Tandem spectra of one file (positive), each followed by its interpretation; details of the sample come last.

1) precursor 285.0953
283.1479  12
238.0881  10
228.1120  12
224.0840  16
215.9987  9
163.1440  9
144.0407  22 <C4H6N3O3+ (loss of C10H7N)>
138.0480  23
137.0444  100 <C5H5N4O+ (loss of C9H8O2)>
137.0108  12
131.0430  16 <C4H7N2O3+ (loss of C10H6N2)>
121.0703  12
103.0544  28 <C8H7+ (loss of C6H6N4O3)>
ID: Likely formula C14H12N4O3 ([M+H]+, ion C14H13N4O3+). A better scan would help confirm this. Retention time: 2.9 min.

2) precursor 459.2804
345.1827  7 <C19H25N2O4+ (loss of C2H14N2O3)>
231.1665  13
230.1159  18 <C14H16NO2+>
229.1180  53 <C10H17N2O4+>
229.0794  12
226.1145  10
213.1190  11 <C5H17N4O5+>
201.1222  100 <C9H17N2O3+>
185.1697  8
183.1117  16 <C9H15N2O2+>
158.1087  6
132.1001  11
120.0765  9 <C3H10N3O2+>
102.0560  14 <C4H8NO2+>
ID: Tentative composition C21H39N4O7+. Retention time: 3.0 min.

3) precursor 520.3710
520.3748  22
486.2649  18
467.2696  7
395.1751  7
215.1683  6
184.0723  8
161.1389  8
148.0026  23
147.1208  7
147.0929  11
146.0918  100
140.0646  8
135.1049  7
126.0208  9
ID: Low-mass fragments fit 161.1389 C6H17N4O+. Retention time: 5.2 min.

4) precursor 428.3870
428.3866  100 <C29H50NO+ precursor>
426.3855  4
426.3337  3
413.2740  1
247.0396  1
195.1241  1
166.1216  3 <C10H16NO+>
158.9648  1
152.1057  14 <C9H14NO+>
141.1104  2
140.1053  8 <C8H14NO+>
126.0868  2
107.0526  2
95.0828  1
ID: Tentative composition C29H50NO+. Retention time: 6.9 min.
Ranked candidates for C29H49NO [M+H]+: CC(C)CCCC(C)C1CCC2C3CCC4=CC(=NO)C(C)(C)CC4(C)C3CCC12C (0.29) | CCC1C=C2N(C)C(=O)CCC2(C)C2CCC3(C)C(C(C)CCCC(C)C)CCC3C12 (0.10) | CCCC1C=C2NC(=O)CCC2(C)C2CCC3(C)C(C(C)CCCC(C)C)CCC3C12 (0.10) | none of these (0.51)

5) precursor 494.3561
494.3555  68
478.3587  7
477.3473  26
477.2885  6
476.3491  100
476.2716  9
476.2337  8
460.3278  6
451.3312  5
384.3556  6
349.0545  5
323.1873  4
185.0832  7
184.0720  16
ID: Ranked ion formulas (unconfirmed): C27H48N3O5+ (65% of fragment height); C25H49N3NaO5+ (72% of fragment height). Retention time: 7.6 min.

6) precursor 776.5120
652.5165  19
651.4964  24
502.2642  20 <C28H41NO5P+>
484.2418  21 <C24H39NO7P+>
462.2625  55 <C22H41NO7P+>
414.2656  14
413.2630  35
396.2526  12
395.2528  22
337.2491  56
208.0650  74
200.9570  16
184.0725  100 <C5H15NO4P+>
148.0025  44
ID: Tentatively the lipid PC 36:6;O (C44H76NO9P, [M+H-H2O]+). A better scan would help confirm this. Retention time: 7.9 min.

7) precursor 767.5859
358.2831  30
357.2786  100 <C24H37O2+>
357.2104  6
341.2794  6 <C24H37O+>
339.2698  9 <C24H35O+>
275.2009  8 <C18H27O2+>
275.1780  6 <C21H23+>
226.9535  9
216.9241  6
215.1835  9
201.1693  11
195.1379  5 <C12H19O2+>
184.0766  15
161.1330  11 <C12H17+>
ID: [M+H]+ of C48H78O7; a weak lead is CC(CCC(=O)OC1CCC2(C)C(C1)CC(O)C1C2CCC2(C)C(C(C)CCC(=O)O)CCC12)C1CCC2C3C(O)CC4CC(O)CCC4(C)C3CCC12C or something close to it. Likely class: Steroids and steroid derivatives. Retention time: 8.4 min.

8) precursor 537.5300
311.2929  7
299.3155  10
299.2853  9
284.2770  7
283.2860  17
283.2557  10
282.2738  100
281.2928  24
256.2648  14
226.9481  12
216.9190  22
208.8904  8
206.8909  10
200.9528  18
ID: Ion formula C34H69N2O2+; adduct and structure open. A better scan would help confirm this. Some main peaks are unassigned, so the spectrum may be mixed. Retention time: 9.8 min.

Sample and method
Source given for the study: animalia
Mass spectrometer: maXis
Preparation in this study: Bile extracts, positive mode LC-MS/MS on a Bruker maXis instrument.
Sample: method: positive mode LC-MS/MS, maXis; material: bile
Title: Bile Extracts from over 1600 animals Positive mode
